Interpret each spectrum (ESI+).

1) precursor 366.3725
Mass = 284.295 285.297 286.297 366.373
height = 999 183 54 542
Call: Tentatively N-cyclohexyloctadecanamide, CCCCCCCCCCCCCCCCCC(=O)NC1CCCCC1 or a related isomer (C24H47NO, [M+H]+). Retention 9.0 min.
Candidates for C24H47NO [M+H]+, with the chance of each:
N-cyclohexyloctadecanamide, CCCCCCCCCCCCCCCCCC(=O)NC1CCCCC1: 0.66
none of these: 0.34
Peaks:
m/z 366.373 C24H48NO+ (precursor)
m/z 284.295 C18H38NO+ (loss of C6H10)

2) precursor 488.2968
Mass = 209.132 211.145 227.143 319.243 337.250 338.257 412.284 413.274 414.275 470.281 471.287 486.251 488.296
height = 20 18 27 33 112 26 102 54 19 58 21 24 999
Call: Tentatively glycocholic acid, CC(CCC(=O)NCC(=O)O)C1CCC2C3C(O)CC4CC(O)CCC4(C)C3CC(O)C12C (C26H43NO6, [M+Na]+). Likely class: Steroids and steroid derivatives. Retention 4.1 min.
Candidates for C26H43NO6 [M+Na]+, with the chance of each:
glycocholic acid, CC(CCC(=O)NCC(=O)O)C1CCC2C3C(O)CC4CC(O)CCC4(C)C3CC(O)C12C: 0.62
CC(CCC(=O)NCC(=O)O)C1CCC2C3(O)CCC4CC(O)CCC4(C)C3CC(O)C12C: 0.04
none of these: 0.34

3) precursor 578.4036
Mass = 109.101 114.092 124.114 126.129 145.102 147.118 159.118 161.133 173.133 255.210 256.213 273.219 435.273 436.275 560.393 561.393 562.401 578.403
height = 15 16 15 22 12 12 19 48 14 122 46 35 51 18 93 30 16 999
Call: [M+H]+ of C33H55NO7; probably CC1CCC2(NC1)OC1CC3C4CCC5CC(OC6OC(CO)C(O)C(O)C6O)CCC5(C)C4CCC3(C)C1C2C or a near isomer. Likely class: Steroids and steroid derivatives. Retention 3.5 min.
Candidates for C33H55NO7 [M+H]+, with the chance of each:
CC1CCC2(NC1)OC1CC3C4CCC5CC(OC6OC(CO)C(O)C(O)C6O)CCC5(C)C4CCC3(C)C1C2C: 0.71
none of these: 0.29
Peaks:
m/z 578.403 C33H56NO7+ (precursor)
m/z 560.393 C33H54NO6+ (loss of H2O)
m/z 435.273 C25H39O6+
m/z 273.219 C19H29O+
m/z 255.210 C19H27+
m/z 173.133 C13H17+
m/z 161.133 C12H17+
m/z 159.118 C12H15+
m/z 147.118 C11H15+
m/z 145.102 C11H13+
m/z 126.129 C8H16N+
m/z 124.114 C8H14N+
m/z 114.092 C6H12NO+
m/z 109.101 C8H13+

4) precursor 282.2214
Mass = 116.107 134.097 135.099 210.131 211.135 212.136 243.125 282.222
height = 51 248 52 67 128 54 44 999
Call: [M+H]+ of C20H27N, probably DBDPA, CC(C)(C)c1ccc(Nc2ccc(C(C)(C)C)cc2)cc1. A better scan would help confirm this. Retention 7.6 min.
Candidates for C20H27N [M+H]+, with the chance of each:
DBDPA, CC(C)(C)c1ccc(Nc2ccc(C(C)(C)C)cc2)cc1: 0.75
none of these: 0.25
Peaks:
m/z 282.222 C20H28N+ (precursor)
m/z 134.097 C9H12N+

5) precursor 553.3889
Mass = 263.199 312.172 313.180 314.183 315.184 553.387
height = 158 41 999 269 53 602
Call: C30H58NaO5S+; most likely C30H58O5S as [M+Na]+. No structure assigned. Retention 9.3 min.
Candidates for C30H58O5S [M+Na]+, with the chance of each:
Didodecyl 3,3'-sulphinylbispropionate, CCCCCCCCCCCCOC(=O)CC[S+]([O-])CCC(=O)OCCCCCCCCCCCC: 0.37
none of these: 0.63

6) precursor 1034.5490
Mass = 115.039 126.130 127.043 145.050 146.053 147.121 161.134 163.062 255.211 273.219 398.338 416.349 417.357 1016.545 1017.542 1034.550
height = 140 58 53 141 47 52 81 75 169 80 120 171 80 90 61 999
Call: [M+H]+ of C50H83NO21; probably Tomatine, CC1CCC2(NC1)OC1CC3C4CCC5CC(OC6OC(CO)C(OC7OC(CO)C(O)C(OC8OCC(O)C(O)C8O)C7OC7OC(CO)C(O)C(O)C7O)C(O)C6O)CCC5(C)C4CCC3(C)C1C2C or a near isomer. Likely class: Steroids and steroid derivatives. Retention 3.5 min.
Candidates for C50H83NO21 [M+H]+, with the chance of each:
Tomatine, CC1CCC2(NC1)OC1CC3C4CCC5CC(OC6OC(CO)C(OC7OC(CO)C(O)C(OC8OCC(O)C(O)C8O)C7OC7OC(CO)C(O)C(O)C7O)C(O)C6O)CCC5(C)C4CCC3(C)C1C2C: 0.80
CC1CCC2(NC1)OC1CC3C4CCC5CC(OC6OC(CO)C(OC7OC(CO)C(OC8OCC(O)C(O)C8O)C(O)C7OC7OC(CO)C(O)C(O)C7O)C(O)C6O)CCC5(C)C4CCC3(C)C1C2C: 0.06
none of these: 0.14
Peaks:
m/z 1034.550 C50H84NO21+ (precursor)
m/z 1016.545 C50H82NO20+ (loss of H2O)
m/z 417.357 C24H49O5+
m/z 416.349 C27H46NO2+
m/z 273.219 C19H29O+
m/z 255.211 C19H27+
m/z 161.134 C12H17+
m/z 145.050 C6H9O4+
m/z 115.039 C5H7O3+

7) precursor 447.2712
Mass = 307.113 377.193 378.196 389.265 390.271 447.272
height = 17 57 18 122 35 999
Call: Ion formula probably C24H40NaO6+. Retention 6.7 min.
Candidates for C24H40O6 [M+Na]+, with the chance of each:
alpha-Phocaecholic acid, CC(CC(O)C(=O)O)C1CCC2C3C(O)CC4CC(O)CCC4(C)C3CC(O)C12C: 0.07
3alpha,5beta,7alpha,23-Tetrahydroxycholan-24-oic Acid, CC(CC(O)C(=O)O)C1CCC2C3C(O)CC4(O)CC(O)CCC4(C)C3CCC12C: 0.05
none of these: 0.88
Peaks:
m/z 447.272 C24H40NaO6+ (precursor)
m/z 377.193 C19H30NaO6+ (loss of C5H10)
m/z 307.113 C14H20NaO6+

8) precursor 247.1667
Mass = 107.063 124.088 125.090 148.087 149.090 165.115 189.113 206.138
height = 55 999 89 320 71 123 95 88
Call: Ion formula probably C12H19N6+. Retention 9.0 min.
Peaks:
m/z 206.138 C10H16N5+ (loss of C2H3N)
m/z 189.113 C10H13N4+ (loss of C2H6N2)
m/z 165.115 C8H13N4+ (loss of C4H6N2)
m/z 148.087 C8H10N3+ (loss of C4H9N3)
m/z 124.088 C6H10N3+

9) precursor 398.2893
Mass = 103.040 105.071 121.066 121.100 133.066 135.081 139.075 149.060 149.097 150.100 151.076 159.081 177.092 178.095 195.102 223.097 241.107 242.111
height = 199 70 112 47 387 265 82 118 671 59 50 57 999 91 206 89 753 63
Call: C22H40NO5+; most likely C22H36O5 as [M+NH4]+. No structure assigned. Retention 6.6 min.
Peaks:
m/z 241.107 C12H17O5+
m/z 195.102 C11H15O3+
m/z 177.092 C11H13O2+
m/z 159.081 C11H11O+
m/z 151.076 C9H11O2+
m/z 149.097 C10H13O+
m/z 149.060 C9H9O2+
m/z 139.075 C8H11O2+
m/z 135.081 C9H11O+
m/z 133.066 C9H9O+
m/z 121.100 C9H13+
m/z 121.066 C8H9O+
m/z 105.071 C8H9+
m/z 103.040 C4H7O3+

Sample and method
Organisms in the study include: Blanks, Standards, Soil
Material: soil
Study: 3D Nightshades Soils, Blanks, Standards
Tags: Plants, Soil, Untargeted Metabolomics, Metabolomics
